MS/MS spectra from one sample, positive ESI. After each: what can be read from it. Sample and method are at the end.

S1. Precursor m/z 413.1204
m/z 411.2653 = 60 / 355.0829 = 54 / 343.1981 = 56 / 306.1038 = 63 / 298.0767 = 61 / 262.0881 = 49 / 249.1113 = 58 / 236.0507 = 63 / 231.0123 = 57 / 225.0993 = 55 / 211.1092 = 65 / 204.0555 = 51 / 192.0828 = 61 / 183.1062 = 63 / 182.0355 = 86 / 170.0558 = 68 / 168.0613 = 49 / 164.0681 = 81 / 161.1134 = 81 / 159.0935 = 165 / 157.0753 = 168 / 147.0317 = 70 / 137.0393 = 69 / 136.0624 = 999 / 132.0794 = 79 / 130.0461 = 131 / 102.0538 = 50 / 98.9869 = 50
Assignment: By mass alone: 157.0753 C10H9N2+, 102.0538 C4H8NO2+. It comes off at 119 s.

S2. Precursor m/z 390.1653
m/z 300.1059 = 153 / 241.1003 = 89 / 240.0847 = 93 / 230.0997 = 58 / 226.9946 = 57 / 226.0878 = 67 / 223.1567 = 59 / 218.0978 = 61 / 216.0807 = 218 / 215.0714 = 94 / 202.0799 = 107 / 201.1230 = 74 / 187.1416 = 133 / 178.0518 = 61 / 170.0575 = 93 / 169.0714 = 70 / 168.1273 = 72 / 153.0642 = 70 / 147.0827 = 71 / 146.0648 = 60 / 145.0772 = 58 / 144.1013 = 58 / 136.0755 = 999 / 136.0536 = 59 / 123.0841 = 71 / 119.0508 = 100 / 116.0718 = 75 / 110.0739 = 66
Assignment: Not annotated. It comes off at 185 s.

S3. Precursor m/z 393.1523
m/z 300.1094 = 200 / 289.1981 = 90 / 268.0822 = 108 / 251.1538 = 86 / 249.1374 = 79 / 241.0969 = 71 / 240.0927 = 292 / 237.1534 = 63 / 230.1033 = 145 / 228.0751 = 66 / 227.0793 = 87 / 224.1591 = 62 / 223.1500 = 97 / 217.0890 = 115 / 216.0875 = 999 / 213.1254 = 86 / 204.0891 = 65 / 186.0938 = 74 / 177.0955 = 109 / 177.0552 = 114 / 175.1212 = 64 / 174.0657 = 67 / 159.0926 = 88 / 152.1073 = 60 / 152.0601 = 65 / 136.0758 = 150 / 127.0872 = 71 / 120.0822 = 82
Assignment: By mass alone: 152.1073 C9H14NO+, 127.0872 C6H11N2O+. It comes off at 187 s.

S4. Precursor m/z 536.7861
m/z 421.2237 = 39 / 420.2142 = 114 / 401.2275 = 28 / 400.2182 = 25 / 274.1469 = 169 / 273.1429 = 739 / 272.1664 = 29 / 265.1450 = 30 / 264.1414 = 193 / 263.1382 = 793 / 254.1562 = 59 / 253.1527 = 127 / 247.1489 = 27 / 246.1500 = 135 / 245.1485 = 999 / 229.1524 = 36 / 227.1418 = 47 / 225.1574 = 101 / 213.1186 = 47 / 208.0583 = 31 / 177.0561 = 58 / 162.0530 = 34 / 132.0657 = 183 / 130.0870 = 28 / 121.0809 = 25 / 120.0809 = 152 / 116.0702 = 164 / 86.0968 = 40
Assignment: By mass alone: 132.0657 C5H10NO3+, 120.0809 C8H10N+, 116.0702 C5H10NO2+. Commonly read as 120.0809 (phenylalanine immonium), though other structures fit. It comes off at 220 s.

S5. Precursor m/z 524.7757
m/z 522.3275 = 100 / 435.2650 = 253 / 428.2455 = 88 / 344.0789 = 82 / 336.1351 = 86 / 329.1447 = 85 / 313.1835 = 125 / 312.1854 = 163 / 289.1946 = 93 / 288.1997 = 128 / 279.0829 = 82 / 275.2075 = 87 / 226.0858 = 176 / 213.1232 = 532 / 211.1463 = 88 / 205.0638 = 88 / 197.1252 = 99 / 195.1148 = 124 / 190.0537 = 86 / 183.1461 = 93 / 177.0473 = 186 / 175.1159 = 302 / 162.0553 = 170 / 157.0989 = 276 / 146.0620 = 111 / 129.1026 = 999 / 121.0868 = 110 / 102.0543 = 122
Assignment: By mass alone: 129.1026 C6H13N2O+, 102.0543 C4H8NO2+. It comes off at 223 s.

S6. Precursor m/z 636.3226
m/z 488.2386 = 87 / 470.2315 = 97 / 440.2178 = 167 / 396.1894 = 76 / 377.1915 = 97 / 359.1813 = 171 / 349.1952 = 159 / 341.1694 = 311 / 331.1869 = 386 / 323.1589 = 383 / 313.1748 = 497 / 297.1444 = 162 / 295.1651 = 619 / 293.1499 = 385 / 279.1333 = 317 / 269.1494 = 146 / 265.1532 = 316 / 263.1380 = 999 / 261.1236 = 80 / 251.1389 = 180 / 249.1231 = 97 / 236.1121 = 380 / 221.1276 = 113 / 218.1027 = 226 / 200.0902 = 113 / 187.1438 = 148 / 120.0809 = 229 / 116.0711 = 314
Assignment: By mass alone: 120.0809 C8H10N+, 116.0711 C5H10NO2+. Commonly read as 120.0809 (phenylalanine immonium), though other structures fit. It comes off at 228 s.

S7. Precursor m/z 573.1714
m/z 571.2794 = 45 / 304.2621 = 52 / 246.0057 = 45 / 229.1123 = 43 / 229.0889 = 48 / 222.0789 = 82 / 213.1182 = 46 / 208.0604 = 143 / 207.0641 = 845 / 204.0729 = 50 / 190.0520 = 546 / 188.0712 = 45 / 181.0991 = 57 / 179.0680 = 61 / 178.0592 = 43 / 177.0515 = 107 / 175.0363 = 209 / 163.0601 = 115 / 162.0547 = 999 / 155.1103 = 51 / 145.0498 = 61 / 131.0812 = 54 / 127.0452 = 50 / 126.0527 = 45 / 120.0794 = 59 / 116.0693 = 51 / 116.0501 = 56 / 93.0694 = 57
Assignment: By mass alone: 116.0693 C5H10NO2+, 116.0501 C8H6N+, 93.0694 C7H9+. Ranked ion formulas (unconfirmed): C28H33N2O7S2+, score 0.09. It comes off at 241 s.

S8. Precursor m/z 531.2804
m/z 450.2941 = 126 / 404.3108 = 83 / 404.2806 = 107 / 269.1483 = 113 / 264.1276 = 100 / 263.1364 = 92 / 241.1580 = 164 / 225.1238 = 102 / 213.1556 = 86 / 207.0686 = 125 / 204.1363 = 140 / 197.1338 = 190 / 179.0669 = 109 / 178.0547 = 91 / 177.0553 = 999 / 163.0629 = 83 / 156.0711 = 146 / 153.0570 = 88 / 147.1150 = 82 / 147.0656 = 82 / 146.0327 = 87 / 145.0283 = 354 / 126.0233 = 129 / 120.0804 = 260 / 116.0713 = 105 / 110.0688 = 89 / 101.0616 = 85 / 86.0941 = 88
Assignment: By mass alone: 120.0804 C8H10N+, 116.0713 C5H10NO2+. Commonly read as 120.0804 (phenylalanine immonium), though other structures fit. It comes off at 250 s.

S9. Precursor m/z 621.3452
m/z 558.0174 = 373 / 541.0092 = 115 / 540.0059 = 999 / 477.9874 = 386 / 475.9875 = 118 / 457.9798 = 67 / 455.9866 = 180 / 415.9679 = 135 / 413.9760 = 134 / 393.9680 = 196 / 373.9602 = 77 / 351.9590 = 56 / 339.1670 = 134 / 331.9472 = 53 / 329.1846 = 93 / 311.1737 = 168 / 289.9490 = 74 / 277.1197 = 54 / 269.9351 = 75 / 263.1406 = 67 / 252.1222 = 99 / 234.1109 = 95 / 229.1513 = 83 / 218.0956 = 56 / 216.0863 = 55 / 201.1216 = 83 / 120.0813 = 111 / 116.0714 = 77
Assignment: By mass alone: 120.0813 C8H10N+, 116.0714 C5H10NO2+. It comes off at 250 s.

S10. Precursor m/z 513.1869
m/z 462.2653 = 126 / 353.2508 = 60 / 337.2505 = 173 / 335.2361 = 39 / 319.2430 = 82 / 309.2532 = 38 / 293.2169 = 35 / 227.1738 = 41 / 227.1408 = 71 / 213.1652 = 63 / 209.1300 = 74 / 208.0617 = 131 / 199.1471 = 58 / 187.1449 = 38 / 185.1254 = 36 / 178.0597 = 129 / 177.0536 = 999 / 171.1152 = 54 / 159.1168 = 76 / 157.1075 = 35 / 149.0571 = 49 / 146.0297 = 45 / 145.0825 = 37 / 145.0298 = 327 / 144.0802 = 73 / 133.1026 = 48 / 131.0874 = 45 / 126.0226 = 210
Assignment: By mass alone: 159.1168 C12H15+, 144.0802 C10H10N+. It comes off at 260 s.

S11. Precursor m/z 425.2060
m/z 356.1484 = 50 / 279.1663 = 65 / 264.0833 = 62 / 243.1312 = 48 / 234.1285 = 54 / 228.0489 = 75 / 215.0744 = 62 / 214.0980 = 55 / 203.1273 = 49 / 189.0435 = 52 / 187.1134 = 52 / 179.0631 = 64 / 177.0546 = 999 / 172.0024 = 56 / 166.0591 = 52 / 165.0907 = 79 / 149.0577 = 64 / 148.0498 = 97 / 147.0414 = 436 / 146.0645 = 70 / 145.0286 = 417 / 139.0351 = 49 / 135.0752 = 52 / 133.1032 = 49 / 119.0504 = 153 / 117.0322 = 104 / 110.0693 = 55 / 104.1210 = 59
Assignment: Likely formula C24H28N2O5 ([M+H]+, ion C24H29N2O5+). A better scan would help confirm this. It comes off at 270 s.
Peaks:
  117.0322: C8H5O+
  135.0752: C4H11N2O3+
  139.0351: C2H7N2O5+
  145.0286: C9H5O2+
  165.0907: C10H13O2+
  177.0546: C10H9O3+
  203.1273: C10H19O4+
  234.1285: C17H16N+
  356.1484: C20H22NO5+

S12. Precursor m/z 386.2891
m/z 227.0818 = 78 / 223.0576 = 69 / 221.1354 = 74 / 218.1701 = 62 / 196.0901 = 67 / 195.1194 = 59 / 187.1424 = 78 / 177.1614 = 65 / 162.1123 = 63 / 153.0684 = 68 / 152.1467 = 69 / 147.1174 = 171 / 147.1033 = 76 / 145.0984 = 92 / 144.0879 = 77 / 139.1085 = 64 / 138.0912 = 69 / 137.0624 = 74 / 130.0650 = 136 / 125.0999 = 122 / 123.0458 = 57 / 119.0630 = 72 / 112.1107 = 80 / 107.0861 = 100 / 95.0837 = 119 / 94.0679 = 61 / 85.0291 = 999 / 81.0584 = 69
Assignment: Tentative composition C21H40NO5+. Likely class: Fatty Acyls. It comes off at 298 s.
Peaks:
  85.0291: C4H5O2+
  107.0861: C8H11+
  112.1107: C7H14N+
  130.0650: C9H8N+
  138.0912: C8H12NO+
  147.1174: C11H15+
  153.0684: C12H9+
  162.1123: C7H16NO3+

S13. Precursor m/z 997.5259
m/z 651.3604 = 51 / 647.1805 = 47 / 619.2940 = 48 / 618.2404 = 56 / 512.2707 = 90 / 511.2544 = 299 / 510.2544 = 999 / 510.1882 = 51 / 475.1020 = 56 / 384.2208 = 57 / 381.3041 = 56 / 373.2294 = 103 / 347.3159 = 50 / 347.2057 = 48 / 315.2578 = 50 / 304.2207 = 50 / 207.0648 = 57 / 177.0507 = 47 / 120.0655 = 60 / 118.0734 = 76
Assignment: Likely formula C26H37N3O6 ([2M+Na]+, ion C52H74N6NaO12+). Likely class: Carboxylic acids and derivatives. This ion alone may not settle the call. It comes off at 341 s.
Peaks:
  120.0655: C4H10NO3+
  381.3041: C17H41N4O5+
  647.1805: C31H32N2NaO12+

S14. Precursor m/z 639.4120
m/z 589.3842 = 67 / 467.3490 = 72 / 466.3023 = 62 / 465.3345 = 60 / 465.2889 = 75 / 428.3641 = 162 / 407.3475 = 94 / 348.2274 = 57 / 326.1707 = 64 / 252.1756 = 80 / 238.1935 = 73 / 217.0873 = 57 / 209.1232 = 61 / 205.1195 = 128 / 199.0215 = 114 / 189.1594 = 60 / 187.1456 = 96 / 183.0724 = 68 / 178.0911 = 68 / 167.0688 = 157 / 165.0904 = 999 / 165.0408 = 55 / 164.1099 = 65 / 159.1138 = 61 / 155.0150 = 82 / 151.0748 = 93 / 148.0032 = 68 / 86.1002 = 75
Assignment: Likely formula C35H58O10 ([M+H]+, ion C35H59O10+). A better scan would help confirm this. It comes off at 367 s.
Peaks:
  151.0748: C9H11O2+
  165.0904: C10H13O2+
  167.0688: C9H11O3+
  428.3641: C29H48O2+•

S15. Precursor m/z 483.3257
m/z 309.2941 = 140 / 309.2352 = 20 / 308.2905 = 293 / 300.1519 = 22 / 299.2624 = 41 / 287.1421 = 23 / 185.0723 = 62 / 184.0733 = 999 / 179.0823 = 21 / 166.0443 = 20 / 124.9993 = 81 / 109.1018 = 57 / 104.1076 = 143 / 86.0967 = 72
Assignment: By mass alone: 109.1018 C8H13+, 104.1076 C5H14NO+, 86.0967 C5H12N+. It comes off at 383 s.

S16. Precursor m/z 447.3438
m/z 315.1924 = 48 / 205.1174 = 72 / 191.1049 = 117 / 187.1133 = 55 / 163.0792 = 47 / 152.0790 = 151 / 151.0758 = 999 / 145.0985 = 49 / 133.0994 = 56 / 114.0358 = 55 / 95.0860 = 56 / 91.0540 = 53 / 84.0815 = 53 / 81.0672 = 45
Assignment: Tentative composition C28H47O4+. A better scan would help confirm this. It comes off at 432 s.
Peaks:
  91.0540: C7H7+
  95.0860: C7H11+
  151.0758: C9H11O2+
  191.1049: C12H15O2+
Structure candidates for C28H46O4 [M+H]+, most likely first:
  13'-Carboxy-gamma-tocopherol, Cc1c(O)cc2c(c1C)OC(C)(CCCC(C)CCCC(C)CCCC(C)C(=O)O)CC2: 16%
  not listed: 84%

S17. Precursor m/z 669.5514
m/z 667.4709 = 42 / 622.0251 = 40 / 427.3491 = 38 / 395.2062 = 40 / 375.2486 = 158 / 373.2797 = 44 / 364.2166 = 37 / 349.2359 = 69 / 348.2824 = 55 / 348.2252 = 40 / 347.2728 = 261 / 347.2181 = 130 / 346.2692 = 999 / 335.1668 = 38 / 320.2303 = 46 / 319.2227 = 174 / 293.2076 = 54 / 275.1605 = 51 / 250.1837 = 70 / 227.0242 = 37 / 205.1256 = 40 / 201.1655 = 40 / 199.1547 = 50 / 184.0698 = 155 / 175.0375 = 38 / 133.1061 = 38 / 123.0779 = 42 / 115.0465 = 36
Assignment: Tentative composition C40H74N2NaO4+. A better scan would help confirm this. It comes off at 443 s.
Peaks:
  123.0779: C6H12NaO+
  275.1605: C15H24NaO3+
  293.2076: C16H30NaO3+
  319.2227: C18H32NaO3+
  346.2692: C20H37NNaO2+
  347.2181: C19H32NaO4+
  373.2797: C21H38N2NaO2+
  375.2486: C21H36NaO4+

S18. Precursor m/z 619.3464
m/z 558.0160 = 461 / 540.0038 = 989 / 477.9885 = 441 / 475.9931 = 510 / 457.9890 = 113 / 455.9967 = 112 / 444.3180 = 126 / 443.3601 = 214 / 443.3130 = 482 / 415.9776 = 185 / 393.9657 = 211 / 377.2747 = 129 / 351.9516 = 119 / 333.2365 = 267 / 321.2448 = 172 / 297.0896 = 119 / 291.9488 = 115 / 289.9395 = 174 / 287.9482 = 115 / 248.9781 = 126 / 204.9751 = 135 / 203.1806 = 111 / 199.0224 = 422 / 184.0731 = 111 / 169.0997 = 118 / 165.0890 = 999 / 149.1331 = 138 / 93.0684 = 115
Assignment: Losses from the precursor: C6H8O6 to 443.3130. By mass alone: 149.1331 C11H17+. It comes off at 459 s.

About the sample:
Sample origin: Mus musculus
MS platform: maXis
Sample: method: C18 reverse phase, ESI positive, maXis Impact HD; material: feces; health: healthy; background: antibiotic treated (ampicillin, vancomycin, neomycin, metronidazole); treatment: gavage of phenylalanocholic, leucocholic and tyrosocholic acid mix; extract: methanol-water (7:3)
Dataset: Antibiotic Mice All Tissue
Keywords: Antibiotics, Bile Acids, Mice tissue
